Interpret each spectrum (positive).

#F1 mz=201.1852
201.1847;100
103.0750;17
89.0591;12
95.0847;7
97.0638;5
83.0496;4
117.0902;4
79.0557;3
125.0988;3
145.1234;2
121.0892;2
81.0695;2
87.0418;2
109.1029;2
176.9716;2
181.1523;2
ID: Ion C12H25O2+, likely [M+H]+ of C12H24O2; structure open. Likely class: Fatty Acyls. (p = 0.97). Eluted at 6.4 min.
Annotated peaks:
m/z 81.0695 C6H9+
m/z 83.0496 C5H7O+
m/z 95.0847 C7H11+
m/z 97.0638 C6H9O+
m/z 103.0750 C5H11O2+
m/z 117.0902 C6H13O2+
m/z 201.1847 C12H25O2+ (precursor)
Candidates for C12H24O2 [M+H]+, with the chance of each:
Dodecanoic acid, CCCCCCCCCCCC(=O)O: 0.30
not listed: 0.70

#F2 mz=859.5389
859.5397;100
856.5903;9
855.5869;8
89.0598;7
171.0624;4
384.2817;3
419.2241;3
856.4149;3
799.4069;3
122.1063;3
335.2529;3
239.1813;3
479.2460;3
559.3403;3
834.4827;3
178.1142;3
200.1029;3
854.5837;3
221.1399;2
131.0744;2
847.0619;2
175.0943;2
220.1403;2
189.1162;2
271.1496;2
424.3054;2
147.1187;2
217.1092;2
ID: Ion formula probably C43H80NaO15+. This scan alone may not settle the call. Eluted at 6.4 min.

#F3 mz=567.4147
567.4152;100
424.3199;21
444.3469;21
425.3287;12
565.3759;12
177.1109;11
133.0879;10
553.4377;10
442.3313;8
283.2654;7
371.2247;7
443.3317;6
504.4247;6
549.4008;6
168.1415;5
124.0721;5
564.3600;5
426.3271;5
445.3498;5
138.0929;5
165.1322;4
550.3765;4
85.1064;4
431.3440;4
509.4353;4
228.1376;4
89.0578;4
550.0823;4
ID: Ion formula probably C35H55N2O4+. This scan alone may not settle the call. Eluted at 6.8 min.

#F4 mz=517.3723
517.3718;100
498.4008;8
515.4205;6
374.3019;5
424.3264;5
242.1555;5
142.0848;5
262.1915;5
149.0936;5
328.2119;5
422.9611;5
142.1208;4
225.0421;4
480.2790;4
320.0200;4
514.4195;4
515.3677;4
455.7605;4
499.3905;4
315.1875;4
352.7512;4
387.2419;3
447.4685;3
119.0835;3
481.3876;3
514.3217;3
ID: Ion formula probably C28H53O8+. This scan alone may not settle the call. Eluted at 6.7 min.

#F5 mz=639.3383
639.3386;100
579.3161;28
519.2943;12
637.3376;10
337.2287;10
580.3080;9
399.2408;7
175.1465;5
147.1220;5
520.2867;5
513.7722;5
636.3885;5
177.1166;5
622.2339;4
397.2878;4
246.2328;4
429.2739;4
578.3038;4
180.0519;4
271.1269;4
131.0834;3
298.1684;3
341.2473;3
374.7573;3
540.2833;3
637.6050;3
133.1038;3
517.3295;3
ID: Ion formula probably C31H52NaO12+. This scan alone may not settle the call. Eluted at 6.6 min.

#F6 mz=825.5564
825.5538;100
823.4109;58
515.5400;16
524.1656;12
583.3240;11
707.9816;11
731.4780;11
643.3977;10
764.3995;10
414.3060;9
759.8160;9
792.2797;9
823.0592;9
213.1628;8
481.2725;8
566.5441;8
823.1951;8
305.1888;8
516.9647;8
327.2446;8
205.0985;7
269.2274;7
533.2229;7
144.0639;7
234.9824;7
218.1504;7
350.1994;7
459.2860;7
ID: Ion formula probably C40H82NaO15+. Another ion of the same compound would help confirm this. Eluted at 6.6 min.

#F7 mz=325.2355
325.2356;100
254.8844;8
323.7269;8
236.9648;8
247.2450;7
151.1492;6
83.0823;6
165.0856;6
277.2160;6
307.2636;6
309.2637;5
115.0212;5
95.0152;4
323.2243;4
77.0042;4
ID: Ion formula C17H34NaO4+; adduct and structure open. Another ion of the same compound would help confirm this. Eluted at 6.5 min.

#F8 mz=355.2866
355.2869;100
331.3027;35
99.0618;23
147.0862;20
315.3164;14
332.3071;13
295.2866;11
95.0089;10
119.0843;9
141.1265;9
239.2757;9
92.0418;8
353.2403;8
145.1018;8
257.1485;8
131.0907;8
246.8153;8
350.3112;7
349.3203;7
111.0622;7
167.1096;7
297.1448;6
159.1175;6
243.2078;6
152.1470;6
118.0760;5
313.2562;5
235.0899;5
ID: Low-mass fragments fit 145.1018 C11H13+. Eluted at 6.8 min.

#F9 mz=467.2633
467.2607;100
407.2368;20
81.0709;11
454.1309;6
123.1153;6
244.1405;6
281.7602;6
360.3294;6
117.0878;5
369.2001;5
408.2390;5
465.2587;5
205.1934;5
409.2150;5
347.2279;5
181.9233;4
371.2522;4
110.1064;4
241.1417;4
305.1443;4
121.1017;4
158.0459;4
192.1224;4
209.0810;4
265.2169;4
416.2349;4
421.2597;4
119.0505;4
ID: Ion formula probably C23H40NaO8+. This scan alone may not settle the call. Eluted at 6.4 min.

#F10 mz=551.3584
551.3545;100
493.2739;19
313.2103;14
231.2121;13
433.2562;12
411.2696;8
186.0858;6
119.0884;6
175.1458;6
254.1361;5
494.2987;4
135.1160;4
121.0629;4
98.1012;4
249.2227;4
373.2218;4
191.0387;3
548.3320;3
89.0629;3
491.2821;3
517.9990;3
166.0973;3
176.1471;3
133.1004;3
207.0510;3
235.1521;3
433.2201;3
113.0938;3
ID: Ion formula probably C31H51O8+. This scan alone may not settle the call. Eluted at 6.5 min.

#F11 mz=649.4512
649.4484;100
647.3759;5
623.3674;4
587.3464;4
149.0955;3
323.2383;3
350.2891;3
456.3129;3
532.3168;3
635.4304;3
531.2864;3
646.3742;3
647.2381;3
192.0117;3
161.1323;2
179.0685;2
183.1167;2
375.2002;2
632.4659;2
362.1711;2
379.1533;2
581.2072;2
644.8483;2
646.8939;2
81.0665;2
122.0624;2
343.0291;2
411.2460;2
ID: Ion formula probably C32H66NaO11+. This scan alone may not settle the call. Eluted at 6.6 min.

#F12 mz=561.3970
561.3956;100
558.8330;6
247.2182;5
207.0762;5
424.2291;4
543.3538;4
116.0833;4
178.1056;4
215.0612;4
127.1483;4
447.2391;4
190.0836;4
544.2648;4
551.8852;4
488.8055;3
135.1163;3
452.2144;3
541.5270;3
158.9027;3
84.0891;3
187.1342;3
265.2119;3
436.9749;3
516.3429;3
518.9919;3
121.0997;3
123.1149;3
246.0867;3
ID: Ion formula probably C28H58NaO9+. This scan alone may not settle the call. Eluted at 6.7 min.

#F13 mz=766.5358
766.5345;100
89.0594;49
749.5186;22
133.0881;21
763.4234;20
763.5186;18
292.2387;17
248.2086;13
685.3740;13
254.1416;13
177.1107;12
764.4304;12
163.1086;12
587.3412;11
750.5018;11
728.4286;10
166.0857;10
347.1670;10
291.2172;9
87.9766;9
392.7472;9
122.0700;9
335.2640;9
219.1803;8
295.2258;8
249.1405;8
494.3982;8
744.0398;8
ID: Ion formula probably C39H76NO13+. This scan alone may not settle the call. Eluted at 6.4 min.

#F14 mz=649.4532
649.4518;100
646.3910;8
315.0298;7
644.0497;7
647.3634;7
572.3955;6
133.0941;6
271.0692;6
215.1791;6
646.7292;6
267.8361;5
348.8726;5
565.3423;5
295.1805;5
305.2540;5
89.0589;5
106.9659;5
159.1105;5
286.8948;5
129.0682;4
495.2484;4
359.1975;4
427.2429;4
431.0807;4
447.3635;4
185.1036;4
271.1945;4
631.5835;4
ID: Ion formula probably C32H66NaO11+. This scan alone may not settle the call. Eluted at 6.7 min.

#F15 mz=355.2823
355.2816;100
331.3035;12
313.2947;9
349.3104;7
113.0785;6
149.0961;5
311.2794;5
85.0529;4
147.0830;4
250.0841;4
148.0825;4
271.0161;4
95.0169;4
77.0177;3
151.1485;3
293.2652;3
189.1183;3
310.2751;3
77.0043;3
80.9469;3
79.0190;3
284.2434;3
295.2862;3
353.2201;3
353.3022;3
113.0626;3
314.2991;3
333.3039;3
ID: Ion formula C21H39O4+; adduct and structure open. This scan alone may not settle the call. Eluted at 6.9 min.

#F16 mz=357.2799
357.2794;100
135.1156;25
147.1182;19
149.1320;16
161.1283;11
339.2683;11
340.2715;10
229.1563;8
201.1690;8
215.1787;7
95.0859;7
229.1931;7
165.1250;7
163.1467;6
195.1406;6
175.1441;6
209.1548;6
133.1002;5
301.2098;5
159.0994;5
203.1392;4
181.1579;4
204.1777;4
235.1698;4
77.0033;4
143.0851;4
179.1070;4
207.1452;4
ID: Ion formula probably C24H37O2+. Eluted at 6.5 min.

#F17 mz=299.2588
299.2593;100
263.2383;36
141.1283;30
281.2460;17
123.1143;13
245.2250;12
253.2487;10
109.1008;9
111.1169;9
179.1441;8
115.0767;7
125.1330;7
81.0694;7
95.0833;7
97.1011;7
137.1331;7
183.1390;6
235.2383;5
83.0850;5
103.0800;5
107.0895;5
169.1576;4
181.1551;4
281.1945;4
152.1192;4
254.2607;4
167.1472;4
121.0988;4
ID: Ion formula C18H35O3+; adduct and structure open. This scan alone may not settle the call. Eluted at 6.7 min.

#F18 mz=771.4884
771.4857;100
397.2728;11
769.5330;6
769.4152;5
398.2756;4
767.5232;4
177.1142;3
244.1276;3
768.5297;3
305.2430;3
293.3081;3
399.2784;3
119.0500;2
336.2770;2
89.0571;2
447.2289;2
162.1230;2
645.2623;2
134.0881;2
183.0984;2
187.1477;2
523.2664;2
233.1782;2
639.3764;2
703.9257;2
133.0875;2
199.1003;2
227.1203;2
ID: Ion formula probably C39H72NaO13+. This scan alone may not settle the call. Eluted at 6.5 min.

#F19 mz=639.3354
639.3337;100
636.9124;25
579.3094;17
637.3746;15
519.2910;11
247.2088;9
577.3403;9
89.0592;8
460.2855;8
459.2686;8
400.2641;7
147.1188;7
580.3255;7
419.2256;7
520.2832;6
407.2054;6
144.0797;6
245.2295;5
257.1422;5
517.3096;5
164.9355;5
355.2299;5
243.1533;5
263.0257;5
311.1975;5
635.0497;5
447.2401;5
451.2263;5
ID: Ion formula probably C31H52NaO12+. This scan alone may not settle the call. Eluted at 6.4 min.

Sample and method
Organism: Homo sapiens
Acquired on: maXis
Study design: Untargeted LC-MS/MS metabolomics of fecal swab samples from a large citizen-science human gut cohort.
Material: feces
Clinical group: unhealthy (not otherwise specified)
Extract: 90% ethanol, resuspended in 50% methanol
Study: AmericanGut3K dataset
